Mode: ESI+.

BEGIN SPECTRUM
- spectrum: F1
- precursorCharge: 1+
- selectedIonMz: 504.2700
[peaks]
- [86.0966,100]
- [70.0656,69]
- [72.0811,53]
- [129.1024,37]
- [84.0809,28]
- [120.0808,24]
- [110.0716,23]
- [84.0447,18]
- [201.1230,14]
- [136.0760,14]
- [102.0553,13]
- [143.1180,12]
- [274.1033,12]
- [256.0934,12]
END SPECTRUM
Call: By mass alone: 143.1180 C7H15N2O+, 136.0760 C8H10NO+, 129.1024 C6H13N2O+, 120.0808 C8H10N+, 110.0716 C5H8N3+, 102.0553 C4H8NO2+, 86.0966 C5H12N+, 84.0809 C5H10N+, 84.0447 C4H6NO+, 72.0811 C4H10N+, 70.0656 C4H8N+. Tentative formulas, best first: C26H38N3O7+ (score 0.37, explains 100%). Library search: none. It comes off at 141 s.

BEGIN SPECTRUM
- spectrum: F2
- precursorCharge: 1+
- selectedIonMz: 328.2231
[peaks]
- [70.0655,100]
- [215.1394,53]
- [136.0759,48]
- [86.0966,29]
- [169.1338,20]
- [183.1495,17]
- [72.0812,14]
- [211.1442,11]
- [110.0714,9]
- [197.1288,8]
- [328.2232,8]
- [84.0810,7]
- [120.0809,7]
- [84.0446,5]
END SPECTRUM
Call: Tentatively Ile-Pro-Val, CCC(C)C(N)C(=O)N1CCCC1C(=O)NC(C(=O)O)C(C)C or a related isomer (C16H29N3O4, [M+H]+). It comes off at 140 s.
Peak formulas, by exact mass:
- 70.0655 C4H8N+
- 72.0812 C4H10N+
- 84.0446 C4H6NO+
- 84.0810 C5H10N+
- 86.0966 C5H12N+
- 110.0714 C5H8N3+
- 120.0809 C8H10N+
- 136.0759 C8H10NO+
- 169.1338 C9H17N2O+
- 183.1495 C10H19N2O+
- 197.1288 C10H17N2O2+
- 211.1442 C11H19N2O2+
- 215.1394 C10H19N2O3+
- 328.2232 precursor

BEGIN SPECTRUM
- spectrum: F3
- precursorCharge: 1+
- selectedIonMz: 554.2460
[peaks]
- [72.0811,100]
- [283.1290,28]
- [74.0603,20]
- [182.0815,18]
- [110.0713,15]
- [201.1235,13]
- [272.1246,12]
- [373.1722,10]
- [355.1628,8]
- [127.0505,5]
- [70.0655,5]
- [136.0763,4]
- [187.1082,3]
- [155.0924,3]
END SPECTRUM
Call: By mass alone: 110.0713 C5H8N3+, 74.0603 C3H8NO+, 72.0811 C4H10N+. No confident formula. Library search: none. It comes off at 111 s.

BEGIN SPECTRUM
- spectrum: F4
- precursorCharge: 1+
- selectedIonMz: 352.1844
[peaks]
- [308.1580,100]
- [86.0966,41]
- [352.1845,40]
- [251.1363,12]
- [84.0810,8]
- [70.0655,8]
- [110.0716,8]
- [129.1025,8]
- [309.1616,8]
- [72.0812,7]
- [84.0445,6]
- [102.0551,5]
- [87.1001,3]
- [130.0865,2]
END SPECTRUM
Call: Tentative composition C15H27N3NaO5+. It comes off at 111 s.
Peak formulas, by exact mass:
- 70.0655 C4H8N+
- 72.0812 C4H10N+
- 84.0445 C4H6NO+
- 84.0810 C5H10N+
- 86.0966 C5H12N+
- 102.0551 C4H8NO2+
- 110.0716 C5H8N3+
- 129.1025 C6H13N2O+
- 251.1363 C11H20N2NaO3+
- 308.1580 C13H23N3NaO4+ loss of C2H4O
- 352.1845 precursor

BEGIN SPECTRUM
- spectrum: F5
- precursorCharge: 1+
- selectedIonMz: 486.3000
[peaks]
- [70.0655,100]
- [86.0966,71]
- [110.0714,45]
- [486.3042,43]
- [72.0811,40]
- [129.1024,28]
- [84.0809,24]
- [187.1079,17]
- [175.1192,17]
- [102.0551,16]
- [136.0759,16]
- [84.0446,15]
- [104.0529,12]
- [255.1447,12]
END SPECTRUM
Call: Tentative formulas, best first: C24H44N3O5S+ (score 0.78, explains 91%). Top candidate: [M+H]+ of C24H43N3O5S. If C24H44N3O5S+: fragments: 187.1079 C8H15N2O3+, 136.0759 C8H10NO+, 129.1024 C6H13N2O+, 110.0714 C5H8N3+, 104.0529 C4H10NS+, 102.0551 C4H8NO2+, 86.0966 C5H12N+, 84.0809 C5H10N+, 84.0446 C4H6NO+, 72.0811 C4H10N+, 70.0655 C4H8N+. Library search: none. It comes off at 136 s.

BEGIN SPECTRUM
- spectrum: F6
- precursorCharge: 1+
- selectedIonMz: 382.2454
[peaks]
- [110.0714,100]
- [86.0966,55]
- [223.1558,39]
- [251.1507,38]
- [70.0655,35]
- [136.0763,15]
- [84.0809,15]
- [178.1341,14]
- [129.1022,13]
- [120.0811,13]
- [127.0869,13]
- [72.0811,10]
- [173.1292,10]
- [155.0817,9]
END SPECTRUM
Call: Tentatively CCC(C)C(NC(=O)C(Cc1cnc[nH]1)NC(=O)C(N)CC(C)C)C(=O)O or a related isomer (C18H31N5O4, [M+H]+). It comes off at 126 s.
Peak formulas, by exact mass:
- 70.0655 C4H8N+
- 72.0811 C4H10N+
- 84.0809 C5H10N+
- 86.0966 C5H12N+
- 110.0714 C5H8N3+
- 120.0811 C8H10N+
- 127.0869 C6H11N2O+
- 129.1022 C6H13N2O+
- 136.0763 C8H10NO+
- 155.0817 C7H11N2O2+
- 173.1292 C8H17N2O2+
- 178.1341 C10H16N3+
- 223.1558 C11H19N4O+
- 251.1507 C12H19N4O2+

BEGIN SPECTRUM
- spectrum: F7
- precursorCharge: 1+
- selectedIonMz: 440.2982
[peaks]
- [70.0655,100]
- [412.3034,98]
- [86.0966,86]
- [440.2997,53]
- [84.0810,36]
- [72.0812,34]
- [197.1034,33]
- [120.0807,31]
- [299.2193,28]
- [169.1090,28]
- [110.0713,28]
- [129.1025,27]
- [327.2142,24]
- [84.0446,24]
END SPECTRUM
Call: Tentative composition C20H38N7O4+. Another ion of the same compound would help confirm this. It comes off at 130 s.
Peak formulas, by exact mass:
- 70.0655 C4H8N+
- 72.0812 C4H10N+
- 84.0446 C4H6NO+
- 84.0810 C5H10N+
- 86.0966 C5H12N+
- 110.0713 C5H8N3+
- 120.0807 C8H10N+
- 129.1025 C6H13N2O+
- 169.1090 C7H13N4O+
- 197.1034 C8H13N4O2+
- 299.2193 C13H27N6O2+
- 327.2142 C14H27N6O3+
- 412.3034 C19H38N7O3+ loss of CO
- 440.2997 precursor

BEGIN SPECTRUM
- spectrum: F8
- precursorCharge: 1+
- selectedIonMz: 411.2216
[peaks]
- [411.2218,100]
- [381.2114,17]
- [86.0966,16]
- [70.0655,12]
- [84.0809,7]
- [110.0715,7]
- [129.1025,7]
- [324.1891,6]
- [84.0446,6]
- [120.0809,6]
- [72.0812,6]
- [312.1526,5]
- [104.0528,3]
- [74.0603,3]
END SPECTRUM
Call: Losses from the precursor: CH2O to 381.2114. By mass alone: 129.1025 C6H13N2O+, 120.0809 C8H10N+, 110.0715 C5H8N3+, 86.0966 C5H12N+, 84.0809 C5H10N+, 84.0446 C4H6NO+, 74.0603 C3H8NO+, 72.0812 C4H10N+, 70.0655 C4H8N+. No confident formula. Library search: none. It comes off at 133 s.

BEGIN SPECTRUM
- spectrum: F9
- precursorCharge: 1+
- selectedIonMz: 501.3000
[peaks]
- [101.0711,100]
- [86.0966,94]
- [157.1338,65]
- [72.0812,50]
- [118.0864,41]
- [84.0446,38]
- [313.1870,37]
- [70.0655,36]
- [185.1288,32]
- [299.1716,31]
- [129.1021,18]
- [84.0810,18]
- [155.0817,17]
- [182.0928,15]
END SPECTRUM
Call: By mass alone: 157.1338 C8H17N2O+, 155.0817 C7H11N2O2+, 118.0864 C5H12NO2+, 101.0711 C4H9N2O+, 86.0966 C5H12N+, 84.0810 C5H10N+, 84.0446 C4H6NO+, 72.0812 C4H10N+, 70.0655 C4H8N+. No confident formula. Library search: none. It comes off at 127 s.

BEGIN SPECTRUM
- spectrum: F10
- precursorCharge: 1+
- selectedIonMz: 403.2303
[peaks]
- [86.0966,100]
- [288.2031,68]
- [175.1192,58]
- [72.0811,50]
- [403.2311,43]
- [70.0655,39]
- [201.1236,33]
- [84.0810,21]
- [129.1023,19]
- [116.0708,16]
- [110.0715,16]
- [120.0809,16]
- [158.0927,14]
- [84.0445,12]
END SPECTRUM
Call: Ion C16H31N6O6+, likely [M+H]+ of C16H30N6O6; structure open. Class: Polypeptides. It comes off at 133 s.
Structure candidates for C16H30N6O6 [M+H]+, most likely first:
- aspartylleucylarginine, CC(C)CC(NC(=O)C(N)CC(=O)O)C(=O)NC(CCCN=C(N)N)C(=O)O: 0.30
- Asp-Ile-Arg, CCC(C)C(NC(=O)C(N)CC(=O)O)C(=O)NC(CCCN=C(N)N)C(=O)O: 0.25
- something else: 0.45
Peak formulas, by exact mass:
- 70.0655 C4H8N+
- 72.0811 C4H10N+
- 84.0445 C4H6NO+
- 84.0810 C5H10N+
- 86.0966 C5H12N+
- 110.0715 C5H8N3+
- 116.0708 C5H10NO2+
- 120.0809 C8H10N+
- 129.1023 C6H13N2O+
- 158.0927 C6H12N3O2+
- 175.1192 C6H15N4O2+
- 201.1236 C9H17N2O3+
- 288.2031 C12H26N5O3+
- 403.2311 precursor

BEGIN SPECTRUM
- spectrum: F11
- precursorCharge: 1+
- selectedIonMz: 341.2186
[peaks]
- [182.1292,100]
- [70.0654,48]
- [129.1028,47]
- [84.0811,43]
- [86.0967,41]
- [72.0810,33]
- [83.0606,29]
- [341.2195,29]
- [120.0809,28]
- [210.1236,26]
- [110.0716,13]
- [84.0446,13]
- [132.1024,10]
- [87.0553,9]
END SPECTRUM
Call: Tentative composition C16H29N4O4+. Another ion of the same compound would help confirm this. It comes off at 102 s.
Peak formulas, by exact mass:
- 70.0654 C4H8N+
- 72.0810 C4H10N+
- 83.0606 C4H7N2+
- 84.0446 C4H6NO+
- 84.0811 C5H10N+
- 86.0967 C5H12N+
- 87.0553 C3H7N2O+
- 110.0716 C5H8N3+
- 120.0809 C8H10N+
- 129.1028 C6H13N2O+
- 132.1024 C6H14NO2+
- 182.1292 C9H16N3O+
- 210.1236 C10H16N3O2+
- 341.2195 precursor

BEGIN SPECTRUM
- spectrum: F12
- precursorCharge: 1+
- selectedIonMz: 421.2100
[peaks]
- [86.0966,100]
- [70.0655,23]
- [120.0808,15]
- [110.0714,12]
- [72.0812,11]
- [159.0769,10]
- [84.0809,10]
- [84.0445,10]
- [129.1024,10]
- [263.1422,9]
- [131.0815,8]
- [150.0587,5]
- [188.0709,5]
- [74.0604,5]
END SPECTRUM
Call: Tentative composition C17H33N4O6S+. It comes off at 125 s.
Peak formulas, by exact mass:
- 70.0655 C4H8N+
- 72.0812 C4H10N+
- 74.0604 C3H8NO+
- 84.0445 C4H6NO+
- 84.0809 C5H10N+
- 86.0966 C5H12N+
- 110.0714 C5H8N3+
- 120.0808 C8H10N+
- 129.1024 C6H13N2O+
- 131.0815 C5H11N2O2+
- 150.0587 C5H12NO2S+
- 159.0769 C6H11N2O3+
- 188.0709 C11H10NO2+
- 263.1422 C11H23N2O3S+

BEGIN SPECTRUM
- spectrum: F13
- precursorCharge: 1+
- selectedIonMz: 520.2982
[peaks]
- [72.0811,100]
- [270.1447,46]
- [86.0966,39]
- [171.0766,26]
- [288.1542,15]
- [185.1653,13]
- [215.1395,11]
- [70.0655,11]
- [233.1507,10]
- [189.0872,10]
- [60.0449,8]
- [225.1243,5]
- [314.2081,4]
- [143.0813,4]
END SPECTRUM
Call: Tentatively Seryl-Threonyl-Valyl-Leucyl-Threonine, CC(C)CC(NC(=O)C(NC(=O)C(NC(=O)C(N)CO)C(C)O)C(C)C)C(=O)NC(C(=O)O)C(C)O or a related isomer (C22H41N5O9, [M+H]+). It comes off at 115 s.
Structure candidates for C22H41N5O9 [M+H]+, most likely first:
- Seryl-Threonyl-Valyl-Leucyl-Threonine, CC(C)CC(NC(=O)C(NC(=O)C(NC(=O)C(N)CO)C(C)O)C(C)C)C(=O)NC(C(=O)O)C(C)O: 0.52
- something else: 0.48
Peak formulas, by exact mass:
- 60.0449 C2H6NO+
- 70.0655 C4H8N+
- 72.0811 C4H10N+
- 86.0966 C5H12N+
- 171.0766 C7H11N2O3+
- 185.1653 C10H21N2O+
- 189.0872 C7H13N2O4+
- 215.1395 C10H19N2O3+
- 225.1243 C11H17N2O3+
- 233.1507 C10H21N2O4+
- 270.1447 C12H20N3O4+
- 314.2081 C15H28N3O4+

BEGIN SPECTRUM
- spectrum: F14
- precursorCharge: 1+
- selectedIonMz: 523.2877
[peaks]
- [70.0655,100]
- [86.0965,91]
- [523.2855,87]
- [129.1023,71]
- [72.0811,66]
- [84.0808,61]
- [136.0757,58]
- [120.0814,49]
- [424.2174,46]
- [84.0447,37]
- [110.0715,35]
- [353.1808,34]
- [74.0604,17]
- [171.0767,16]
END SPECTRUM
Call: Ion C22H40N6NaO7+, likely [M+Na]+ of C22H40N6O7; structure open. Another ion of the same compound would help confirm this. It comes off at 129 s.
Peak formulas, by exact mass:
- 70.0655 C4H8N+
- 72.0811 C4H10N+
- 74.0604 C3H8NO+
- 84.0447 C4H6NO+
- 84.0808 C5H10N+
- 86.0965 C5H12N+
- 110.0715 C5H8N3+
- 120.0814 C8H10N+
- 129.1023 C6H13N2O+
- 136.0757 C8H10NO+
- 171.0767 C7H11N2O3+
- 424.2174 C17H31N5NaO6+ loss of C5H9NO
- 523.2855 precursor

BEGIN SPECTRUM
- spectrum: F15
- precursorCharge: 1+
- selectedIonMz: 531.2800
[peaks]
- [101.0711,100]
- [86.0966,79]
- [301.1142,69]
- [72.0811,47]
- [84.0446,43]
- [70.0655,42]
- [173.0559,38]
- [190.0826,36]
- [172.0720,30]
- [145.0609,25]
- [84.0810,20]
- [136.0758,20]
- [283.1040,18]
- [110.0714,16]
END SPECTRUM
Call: Tentative composition C22H39N6O9+. This scan alone may not settle the call. It comes off at 126 s.
Peak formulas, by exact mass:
- 70.0655 C4H8N+
- 72.0811 C4H10N+
- 84.0446 C4H6NO+
- 84.0810 C5H10N+
- 86.0966 C5H12N+
- 101.0711 C4H9N2O+
- 110.0714 C5H8N3+
- 136.0758 C8H10NO+
- 145.0609 C5H9N2O3+
- 172.0720 C6H10N3O3+
- 173.0559 C6H9N2O4+
- 190.0826 C6H12N3O4+
- 301.1142 C11H17N4O6+

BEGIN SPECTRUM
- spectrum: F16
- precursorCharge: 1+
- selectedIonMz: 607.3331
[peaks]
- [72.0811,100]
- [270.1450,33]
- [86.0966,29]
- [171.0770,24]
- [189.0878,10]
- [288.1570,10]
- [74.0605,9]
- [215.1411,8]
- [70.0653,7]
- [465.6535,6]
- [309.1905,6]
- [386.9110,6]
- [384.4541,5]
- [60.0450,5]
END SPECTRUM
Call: Ion C25H47N6O11+, likely [M+H]+ of C25H46N6O11; structure open. It comes off at 110 s.
Peak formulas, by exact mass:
- 60.0450 C2H6NO+
- 70.0653 C4H8N+
- 72.0811 C4H10N+
- 74.0605 C3H8NO+
- 86.0966 C5H12N+
- 171.0770 C7H11N2O3+
- 270.1450 C12H20N3O4+
- 309.1905 C14H29O7+

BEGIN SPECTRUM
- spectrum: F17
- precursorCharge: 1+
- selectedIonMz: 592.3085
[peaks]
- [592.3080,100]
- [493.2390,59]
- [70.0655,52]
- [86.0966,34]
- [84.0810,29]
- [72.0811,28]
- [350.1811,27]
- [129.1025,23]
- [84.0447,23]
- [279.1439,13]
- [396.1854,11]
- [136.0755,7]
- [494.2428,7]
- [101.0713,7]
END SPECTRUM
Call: Tentative composition C25H43N7NaO8+. It comes off at 129 s.
Peak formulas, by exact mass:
- 70.0655 C4H8N+
- 72.0811 C4H10N+
- 84.0447 C4H6NO+
- 84.0810 C5H10N+
- 86.0966 C5H12N+
- 101.0713 C4H9N2O+
- 129.1025 C6H13N2O+
- 136.0755 C8H10NO+
- 592.3080 precursor

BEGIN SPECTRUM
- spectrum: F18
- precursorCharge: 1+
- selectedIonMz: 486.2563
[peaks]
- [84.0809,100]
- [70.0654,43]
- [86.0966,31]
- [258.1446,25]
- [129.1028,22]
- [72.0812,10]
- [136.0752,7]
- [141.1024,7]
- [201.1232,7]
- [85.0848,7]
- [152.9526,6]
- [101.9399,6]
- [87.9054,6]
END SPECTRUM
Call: Tentative composition C21H36N5O8+. The call may need more than this one scan. It comes off at 105 s.
Peak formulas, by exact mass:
- 70.0654 C4H8N+
- 72.0812 C4H10N+
- 84.0809 C5H10N+
- 86.0966 C5H12N+
- 129.1028 C6H13N2O+
- 136.0752 C8H10NO+
- 141.1024 C7H13N2O+
- 201.1232 C9H17N2O3+
- 258.1446 C11H20N3O4+

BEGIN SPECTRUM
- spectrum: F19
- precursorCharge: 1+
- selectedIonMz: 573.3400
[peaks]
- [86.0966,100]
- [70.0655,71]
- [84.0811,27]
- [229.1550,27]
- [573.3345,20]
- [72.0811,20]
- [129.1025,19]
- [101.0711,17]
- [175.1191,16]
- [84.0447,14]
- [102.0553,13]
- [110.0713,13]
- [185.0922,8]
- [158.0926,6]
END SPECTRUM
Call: By mass alone: 158.0926 C6H12N3O2+, 129.1025 C6H13N2O+, 110.0713 C5H8N3+, 102.0553 C4H8NO2+, 101.0711 C4H9N2O+, 86.0966 C5H12N+, 84.0811 C5H10N+, 84.0447 C4H6NO+, 72.0811 C4H10N+, 70.0655 C4H8N+. No confident formula. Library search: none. It comes off at 131 s.

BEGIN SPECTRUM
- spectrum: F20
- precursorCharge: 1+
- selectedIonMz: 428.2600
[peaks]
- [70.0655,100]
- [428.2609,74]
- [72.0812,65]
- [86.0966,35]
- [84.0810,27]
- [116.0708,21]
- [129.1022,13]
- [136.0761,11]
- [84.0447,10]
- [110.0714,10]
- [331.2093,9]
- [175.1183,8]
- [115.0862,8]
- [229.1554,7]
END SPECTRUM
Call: Ion C18H34N7O5+, likely [M+H]+ of C18H33N7O5; structure open. It comes off at 113 s.
Structure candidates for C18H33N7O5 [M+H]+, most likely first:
- CC(C)C(N)C(=O)NCC(=O)NC(CCCNC(=N)N)C(=O)N1CCCC1C(=O)O (in silico): 0.10
- something else: 0.90
Peak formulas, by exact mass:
- 70.0655 C4H8N+
- 72.0812 C4H10N+
- 84.0447 C4H6NO+
- 84.0810 C5H10N+
- 86.0966 C5H12N+
- 110.0714 C5H8N3+
- 115.0862 C5H11N2O+
- 116.0708 C5H10NO2+
- 129.1022 C6H13N2O+
- 136.0761 C8H10NO+
- 175.1183 C6H15N4O2+
- 229.1554 C11H21N2O3+
- 331.2093 C13H27N6O4+ loss of C5H7NO
- 428.2609 precursor

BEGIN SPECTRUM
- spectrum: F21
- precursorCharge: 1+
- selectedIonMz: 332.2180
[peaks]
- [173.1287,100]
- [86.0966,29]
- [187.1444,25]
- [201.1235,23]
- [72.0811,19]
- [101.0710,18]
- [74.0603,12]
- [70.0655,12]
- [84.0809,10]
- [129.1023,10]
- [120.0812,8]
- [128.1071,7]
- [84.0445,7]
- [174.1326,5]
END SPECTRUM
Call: Ion C15H30N3O5+, likely [M+H]+ of C15H29N3O5; structure open. It comes off at 122 s.
Structure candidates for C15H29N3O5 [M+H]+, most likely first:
- Thr-Val-Leu, CC(C)CC(NC(=O)C(NC(=O)C(N)C(C)O)C(C)C)C(=O)O: 0.20
- Thr-Val-Ile, CCC(C)C(NC(=O)C(NC(=O)C(N)C(C)O)C(C)C)C(=O)O: 0.14
- something else: 0.66
Peak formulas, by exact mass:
- 70.0655 C4H8N+
- 72.0811 C4H10N+
- 74.0603 C3H8NO+
- 84.0445 C4H6NO+
- 84.0809 C5H10N+
- 86.0966 C5H12N+
- 101.0710 C4H9N2O+
- 120.0812 C8H10N+
- 128.1071 C7H14NO+
- 129.1023 C6H13N2O+
- 173.1287 C8H17N2O2+
- 187.1444 C9H19N2O2+
- 201.1235 C9H17N2O3+

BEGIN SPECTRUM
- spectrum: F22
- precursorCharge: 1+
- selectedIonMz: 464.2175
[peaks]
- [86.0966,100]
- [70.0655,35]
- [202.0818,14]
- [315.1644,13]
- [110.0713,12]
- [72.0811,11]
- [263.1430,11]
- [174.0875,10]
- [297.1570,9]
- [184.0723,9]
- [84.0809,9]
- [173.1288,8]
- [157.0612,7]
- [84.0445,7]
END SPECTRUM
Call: Ion C18H34N5O7S+, likely [M+H]+ of C18H33N5O7S; structure open. Class: Polypeptides. It comes off at 122 s.
Structure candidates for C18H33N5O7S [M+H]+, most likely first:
- CCC(C)C(NC(=O)C(CO)NC(=O)C(N)CC(N)=O)C(=O)NC(CCSC)C(=O)O (in silico): 0.10
- CSCCC(NC(=O)C(CC(C)C)NC(=O)C(CO)NC(=O)C(N)CC(N)=O)C(=O)O (in silico): 0.06
- something else: 0.84
Peak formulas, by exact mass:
- 70.0655 C4H8N+
- 72.0811 C4H10N+
- 84.0445 C4H6NO+
- 84.0809 C5H10N+
- 86.0966 C5H12N+
- 110.0713 C5H8N3+
- 157.0612 C6H9N2O3+
- 173.1288 C8H17N2O2+
- 174.0875 C6H12N3O3+
- 184.0723 C7H10N3O3+
- 202.0818 C7H12N3O4+
- 263.1430 C11H23N2O3S+
- 297.1570 C13H21N4O4+
- 315.1644 C17H23N4S+

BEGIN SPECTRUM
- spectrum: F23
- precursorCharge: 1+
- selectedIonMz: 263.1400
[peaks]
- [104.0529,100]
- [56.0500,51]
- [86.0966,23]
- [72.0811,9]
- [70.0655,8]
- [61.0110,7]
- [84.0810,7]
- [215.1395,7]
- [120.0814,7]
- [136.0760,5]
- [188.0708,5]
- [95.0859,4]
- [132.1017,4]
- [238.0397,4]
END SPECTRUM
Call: Tentative composition C14H19N2O3+. This scan alone may not settle the call. Some main peaks are unassigned, so the spectrum may be mixed. It comes off at 102 s.

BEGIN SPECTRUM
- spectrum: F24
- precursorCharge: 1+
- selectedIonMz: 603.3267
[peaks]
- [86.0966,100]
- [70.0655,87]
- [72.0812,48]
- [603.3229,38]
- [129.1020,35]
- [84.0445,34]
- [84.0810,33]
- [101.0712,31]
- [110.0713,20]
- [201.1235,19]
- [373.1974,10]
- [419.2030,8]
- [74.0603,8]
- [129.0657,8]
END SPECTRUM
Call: By mass alone: 129.0657 C5H9N2O2+, 110.0713 C5H8N3+, 101.0712 C4H9N2O+, 86.0966 C5H12N+, 84.0810 C5H10N+, 84.0445 C4H6NO+, 74.0603 C3H8NO+, 72.0812 C4H10N+, 70.0655 C4H8N+. Tentative formulas, best first: C32H47N2O9+ (score 0.11, explains 92%). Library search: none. It comes off at 138 s.

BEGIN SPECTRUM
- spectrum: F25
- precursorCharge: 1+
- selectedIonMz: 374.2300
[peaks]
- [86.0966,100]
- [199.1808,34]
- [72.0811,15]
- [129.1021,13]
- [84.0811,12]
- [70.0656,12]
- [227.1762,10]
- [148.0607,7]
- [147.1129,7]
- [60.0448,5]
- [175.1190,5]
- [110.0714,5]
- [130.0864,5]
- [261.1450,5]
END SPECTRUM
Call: Tentatively Ile-Ile-Glu, CCC(C)C(N)C(=O)NC(C(=O)NC(CCC(=O)O)C(=O)O)C(C)CC or a related isomer (C17H31N3O6, [M+H]+). It comes off at 105 s.
Structure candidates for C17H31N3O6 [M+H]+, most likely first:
- Ile-Ile-Glu, CCC(C)C(N)C(=O)NC(C(=O)NC(CCC(=O)O)C(=O)O)C(C)CC: 0.16
- Leu-Leu-Glu, CC(C)CC(N)C(=O)NC(CC(C)C)C(=O)NC(CCC(=O)O)C(=O)O: 0.10
- Ile-Leu-Glu, CCC(C)C(N)C(=O)NC(CC(C)C)C(=O)NC(CCC(=O)O)C(=O)O: 0.07
- Leu-Ile-Glu, CCC(C)C(NC(=O)C(N)CC(C)C)C(=O)NC(CCC(=O)O)C(=O)O: 0.05
- something else: 0.62
Peak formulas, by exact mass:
- 60.0448 C2H6NO+
- 70.0656 C4H8N+
- 72.0811 C4H10N+
- 84.0811 C5H10N+
- 86.0966 C5H12N+
- 110.0714 C5H8N3+
- 129.1021 C6H13N2O+
- 130.0864 C6H12NO2+
- 147.1129 C6H15N2O2+
- 148.0607 C5H10NO4+
- 199.1808 C11H23N2O+
- 227.1762 C12H23N2O2+
- 261.1450 C11H21N2O5+

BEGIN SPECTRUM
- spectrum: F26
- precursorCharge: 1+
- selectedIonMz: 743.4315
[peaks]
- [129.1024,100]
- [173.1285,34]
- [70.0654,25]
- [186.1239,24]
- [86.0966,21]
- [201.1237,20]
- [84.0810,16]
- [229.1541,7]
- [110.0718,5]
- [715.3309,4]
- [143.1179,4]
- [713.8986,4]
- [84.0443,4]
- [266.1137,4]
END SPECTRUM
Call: By mass alone: 129.1024 C6H13N2O+, 86.0966 C5H12N+, 84.0810 C5H10N+, 70.0654 C4H8N+. No confident formula. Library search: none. It comes off at 140 s.

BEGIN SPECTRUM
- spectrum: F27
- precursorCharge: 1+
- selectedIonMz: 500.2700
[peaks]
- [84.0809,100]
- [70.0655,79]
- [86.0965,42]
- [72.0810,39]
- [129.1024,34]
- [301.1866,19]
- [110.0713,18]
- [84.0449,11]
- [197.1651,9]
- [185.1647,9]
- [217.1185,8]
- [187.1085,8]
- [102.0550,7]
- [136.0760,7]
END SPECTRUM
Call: Tentative composition C22H38N5O8+. The call may need more than this one scan. It comes off at 120 s.
Peak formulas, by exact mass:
- 70.0655 C4H8N+
- 72.0810 C4H10N+
- 84.0449 C4H6NO+
- 84.0809 C5H10N+
- 86.0965 C5H12N+
- 102.0550 C4H8NO2+
- 110.0713 C5H8N3+
- 129.1024 C6H13N2O+
- 136.0760 C8H10NO+
- 185.1647 C10H21N2O+
- 187.1085 C8H15N2O3+
- 197.1651 C11H21N2O+
- 217.1185 C9H17N2O4+
- 301.1866 C13H25N4O4+

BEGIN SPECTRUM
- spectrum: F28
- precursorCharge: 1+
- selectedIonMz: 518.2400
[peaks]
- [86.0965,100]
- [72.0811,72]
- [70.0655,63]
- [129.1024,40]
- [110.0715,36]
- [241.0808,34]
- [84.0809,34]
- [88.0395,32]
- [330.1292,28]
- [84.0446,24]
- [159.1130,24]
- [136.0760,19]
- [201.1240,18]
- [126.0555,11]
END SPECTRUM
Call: By mass alone: 159.1130 C7H15N2O2+, 136.0760 C8H10NO+, 129.1024 C6H13N2O+, 126.0555 C6H8NO2+, 110.0715 C5H8N3+, 88.0395 C3H6NO2+, 86.0965 C5H12N+, 84.0809 C5H10N+, 84.0446 C4H6NO+, 72.0811 C4H10N+, 70.0655 C4H8N+. No confident formula. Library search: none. It comes off at 126 s.

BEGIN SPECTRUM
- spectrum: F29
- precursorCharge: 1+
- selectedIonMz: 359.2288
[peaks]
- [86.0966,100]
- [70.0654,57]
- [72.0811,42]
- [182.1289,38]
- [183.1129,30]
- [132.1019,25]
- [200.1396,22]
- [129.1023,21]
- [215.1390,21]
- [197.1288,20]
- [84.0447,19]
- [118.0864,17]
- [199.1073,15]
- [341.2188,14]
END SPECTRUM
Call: Tentatively Gln-Val-Leu, CC(C)CC(NC(=O)C(NC(=O)C(N)CCC(N)=O)C(C)C)C(=O)O or a related isomer (C16H30N4O5, [M+H]+). It comes off at 107 s.
Structure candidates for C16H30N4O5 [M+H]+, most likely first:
- Gln-Val-Leu, CC(C)CC(NC(=O)C(NC(=O)C(N)CCC(N)=O)C(C)C)C(=O)O: 0.17
- Gln-Val-Ile, CCC(C)C(NC(=O)C(NC(=O)C(N)CCC(N)=O)C(C)C)C(=O)O: 0.10
- Gln-Leu-Val, CC(C)CC(NC(=O)C(N)CCC(N)=O)C(=O)NC(C(=O)O)C(C)C: 0.05
- something else: 0.68
Peak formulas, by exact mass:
- 70.0654 C4H8N+
- 72.0811 C4H10N+
- 84.0447 C4H6NO+
- 86.0966 C5H12N+
- 118.0864 C5H12NO2+
- 129.1023 C6H13N2O+
- 132.1019 C6H14NO2+
- 182.1289 C9H16N3O+
- 183.1129 C9H15N2O2+
- 197.1288 C10H17N2O2+
- 199.1073 C9H15N2O3+
- 200.1396 C9H18N3O2+
- 215.1390 C10H19N2O3+
- 341.2188 C16H29N4O4+ loss of H2O

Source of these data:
Species: Mus musculus
Mass spectrometer: Q Exactive
Study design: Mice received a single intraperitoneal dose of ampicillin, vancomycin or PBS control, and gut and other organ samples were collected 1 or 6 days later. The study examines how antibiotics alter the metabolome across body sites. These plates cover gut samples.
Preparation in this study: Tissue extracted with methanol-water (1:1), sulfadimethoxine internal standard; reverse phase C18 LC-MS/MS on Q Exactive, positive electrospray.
Extract: methanol-water (1:1)
Method: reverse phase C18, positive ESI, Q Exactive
Dataset: ABX 3D Mouse Plates 1-16
Accession: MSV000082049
